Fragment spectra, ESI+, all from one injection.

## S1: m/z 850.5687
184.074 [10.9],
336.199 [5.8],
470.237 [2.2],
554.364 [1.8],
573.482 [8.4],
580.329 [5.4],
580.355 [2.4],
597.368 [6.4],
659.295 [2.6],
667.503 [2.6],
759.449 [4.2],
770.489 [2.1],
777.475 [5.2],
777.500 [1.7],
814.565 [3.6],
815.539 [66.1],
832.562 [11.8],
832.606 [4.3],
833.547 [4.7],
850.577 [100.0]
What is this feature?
Main product ions: 833.547 C48H73N4O8+, 832.562 C48H74N5O7+, 597.368 C33H49N4O6+, 580.329 C34H46NO7+. Best ion formula, uncertain: C48H76N5O8+. Observed at 208 s.

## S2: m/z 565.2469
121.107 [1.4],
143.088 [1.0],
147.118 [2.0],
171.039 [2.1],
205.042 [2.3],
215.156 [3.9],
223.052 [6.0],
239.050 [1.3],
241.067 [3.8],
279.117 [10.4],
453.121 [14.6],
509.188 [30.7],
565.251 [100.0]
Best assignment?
Fragment formulas: 509.188 C25H35O7P2+, 453.121 C21H27O7P2+. Best ion formula, uncertain: C29H43O7P2+. (p = 0.58). Observed at 210 s.

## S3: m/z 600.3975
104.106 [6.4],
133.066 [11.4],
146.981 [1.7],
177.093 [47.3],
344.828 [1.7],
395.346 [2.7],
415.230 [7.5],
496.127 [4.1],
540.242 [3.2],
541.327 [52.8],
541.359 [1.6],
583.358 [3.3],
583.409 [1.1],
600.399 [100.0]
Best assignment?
Likely the lipid PC O-22:1 (C30H60NO7P, [M+Na]+). This ion alone may not settle the call. (p = 0.70). Observed at 206 s.

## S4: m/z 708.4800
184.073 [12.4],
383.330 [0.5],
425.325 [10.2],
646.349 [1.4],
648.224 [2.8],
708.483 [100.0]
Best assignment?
Fragment formulas: 425.325 C25H45O5+, 383.330 C27H43O+, 184.073 C5H15NO4P+. Likely the lipid PS 30:0 (C36H70NO10P, [M+H]+). (p = 0.82). Observed at 210 s.

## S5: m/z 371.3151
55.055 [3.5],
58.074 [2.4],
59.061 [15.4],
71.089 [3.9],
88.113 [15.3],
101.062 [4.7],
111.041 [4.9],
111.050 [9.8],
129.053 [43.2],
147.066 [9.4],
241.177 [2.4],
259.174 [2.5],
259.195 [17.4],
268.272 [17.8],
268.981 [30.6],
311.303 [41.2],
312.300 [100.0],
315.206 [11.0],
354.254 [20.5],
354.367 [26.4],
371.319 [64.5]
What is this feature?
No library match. No formula scored well. Small ions: 88.113 C5H14N+, 59.061 C2H7N2+. Observed at 211 s.

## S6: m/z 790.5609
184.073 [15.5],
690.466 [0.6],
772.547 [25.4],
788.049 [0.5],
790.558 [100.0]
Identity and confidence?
Best ion formula, uncertain: C42H81NO10P+. (p = 0.90). Observed at 208 s.

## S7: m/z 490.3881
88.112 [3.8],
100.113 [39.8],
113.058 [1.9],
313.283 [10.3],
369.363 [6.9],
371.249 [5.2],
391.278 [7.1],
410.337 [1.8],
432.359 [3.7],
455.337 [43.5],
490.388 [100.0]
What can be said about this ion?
The ion is C30H52NO4+. A better scan would help confirm this. Observed at 206 s.

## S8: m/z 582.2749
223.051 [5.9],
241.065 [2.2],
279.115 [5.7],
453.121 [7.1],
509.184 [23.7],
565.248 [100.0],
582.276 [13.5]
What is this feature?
Assigned ions: 565.248 C29H43O7P2+, 509.184 C25H35O7P2+, 453.121 C21H27O7P2+, 279.115 C15H20O3P+, 223.051 C11H12O3P+. Best ion formula, uncertain: C29H46NO7P2+. (p = 0.59). Observed at 210 s.

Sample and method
Organism: Rattus norvegicus
Study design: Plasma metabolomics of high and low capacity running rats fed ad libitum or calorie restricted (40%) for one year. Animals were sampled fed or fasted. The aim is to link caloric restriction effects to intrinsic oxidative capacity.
Feeding state: Fast
Time: 52 weeks of diet
Treatment: caloric restriction 40%
Genotype: low capacity runner
Method: reversed phase LC-QTOF
Material: plasma
Project: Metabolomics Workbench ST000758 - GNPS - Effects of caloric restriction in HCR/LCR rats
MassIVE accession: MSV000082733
